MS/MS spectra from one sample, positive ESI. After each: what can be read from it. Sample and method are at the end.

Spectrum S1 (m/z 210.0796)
ms2 = [(85.0637, 181, "C5H9O+"), (85.1016, 80, "C6H13+"), (122.0632, 71, "C4H12NOS+ (loss of C3H4O3)"), (126.0214, 999, "C2H8NO3S+ (loss of C5H8O)"), (136.9535, 66), (145.9311, 69), (146.9336, 55), (150.9378, 60), (166.0033, 47), (181.0284, 58), (193.0865, 80), (210.0835, 91)]
Identity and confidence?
[M+H]+ of C7H15NO4S; a weak lead is Tau-C5:0, CCCCC(=O)NCCS(=O)(=O)O or something close to it. The candidate was generated in silico. Estimated probability 0.51. RT = 1.3 min.
Possible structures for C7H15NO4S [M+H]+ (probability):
  Tau-C5:0, CCCCC(=O)NCCS(=O)(=O)O (in silico) 51%
  not listed 49%

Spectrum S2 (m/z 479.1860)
ms2 = [(138.0527, 672), (144.0683, 131, "C9H8N2+•"), (166.0507, 112), (174.0796, 99), (182.0337, 90), (183.9906, 157), (186.0743, 160), (198.0448, 106), (204.0853, 999, "C8H14NO5+"), (205.0898, 288), (245.1281, 86, "C14H17N2O2+"), (246.0496, 138), (295.0850, 90), (297.0813, 90, "C10H17O10+"), (355.0503, 102), (367.0150, 118), (384.1446, 93), (477.2559, 102)]
What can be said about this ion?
Likely formula C19H30N2O12 ([M+H]+, ion C19H31N2O12+). Estimated probability 0.76. RT = 2.1 min.
Possible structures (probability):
  (NAG)(NAM)-None, CC(=O)NC1C(OC2C(CO)OC(O)C(NC(C)=O)C2OC(C)C(=O)O)OC(CO)C(O)C1O as [M+H-H2O]+ 15%
  (NAG)(anNAM)-None, CC(=O)NC1C(OC2C3COC(O3)C(NC(C)=O)C2OC(C)C(=O)O)OC(CO)C(O)C1O as [M+H]+ 6%
  not listed 79%

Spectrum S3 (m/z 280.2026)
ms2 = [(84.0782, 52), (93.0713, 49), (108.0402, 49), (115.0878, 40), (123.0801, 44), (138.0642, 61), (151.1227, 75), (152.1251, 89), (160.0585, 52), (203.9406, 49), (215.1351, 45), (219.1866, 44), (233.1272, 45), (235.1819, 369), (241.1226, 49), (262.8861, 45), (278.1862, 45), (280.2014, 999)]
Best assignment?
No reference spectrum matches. No confident formula. Losses from the precursor: CH3NO to 235.1819. Small ions: 151.1227 C9H15N2+. RT = 2.1 min

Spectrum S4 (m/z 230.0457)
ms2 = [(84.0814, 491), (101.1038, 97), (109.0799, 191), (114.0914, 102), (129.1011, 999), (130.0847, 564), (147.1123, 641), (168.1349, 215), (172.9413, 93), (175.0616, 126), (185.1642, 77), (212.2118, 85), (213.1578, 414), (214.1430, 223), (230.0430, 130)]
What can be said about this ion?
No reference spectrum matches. No confident formula. RT = 1.8 min

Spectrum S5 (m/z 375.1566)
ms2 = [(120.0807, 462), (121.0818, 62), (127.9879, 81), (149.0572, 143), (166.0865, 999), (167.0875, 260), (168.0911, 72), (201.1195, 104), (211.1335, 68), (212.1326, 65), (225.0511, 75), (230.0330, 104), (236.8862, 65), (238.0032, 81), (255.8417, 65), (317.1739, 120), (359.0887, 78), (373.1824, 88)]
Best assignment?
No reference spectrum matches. No confident formula. Small ions: 166.0865 C9H12NO2+, 120.0807 C8H10N+. RT = 1.2 min

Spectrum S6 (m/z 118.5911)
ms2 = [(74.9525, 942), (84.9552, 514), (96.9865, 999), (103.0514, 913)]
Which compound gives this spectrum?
Likely inorganic or metal-containing ion. Estimated probability 0.65. RT = 1.4 min

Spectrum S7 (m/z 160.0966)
ms2 = [(76.0389, 999, "C2H6NO2+ (loss of C5H8O)"), (77.0409, 27), (85.0638, 633, "C5H9O+ (loss of C2H5NO2)"), (86.0672, 32), (104.0695, 107, "C4H10NO2+ (loss of C3H4O)"), (114.9691, 23), (128.9510, 28), (138.0524, 24), (160.0968, 297, "precursor")]
Annotation?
Likely formula C7H13NO3 ([M+H]+, ion C7H14NO3+). Likely class: Carboxylic acids and derivatives. Estimated probability 0.87. RT = 2.2 min

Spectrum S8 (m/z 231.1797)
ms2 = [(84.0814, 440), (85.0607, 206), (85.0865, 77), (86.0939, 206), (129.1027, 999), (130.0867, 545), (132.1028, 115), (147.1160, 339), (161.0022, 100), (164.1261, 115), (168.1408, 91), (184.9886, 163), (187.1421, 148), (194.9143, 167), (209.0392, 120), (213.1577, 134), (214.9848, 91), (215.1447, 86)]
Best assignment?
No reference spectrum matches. No confident formula. RT = 1.8 min

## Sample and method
Sample origin: Homo sapiens
Mass spectrometer: maXis
Preparation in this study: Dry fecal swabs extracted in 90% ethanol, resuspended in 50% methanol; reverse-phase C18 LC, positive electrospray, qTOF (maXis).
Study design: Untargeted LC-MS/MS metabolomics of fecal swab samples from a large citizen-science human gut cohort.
Material: feces
Clinical group: unhealthy (not otherwise specified)
Extract: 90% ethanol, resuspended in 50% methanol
Dataset: AmericanGut3K dataset
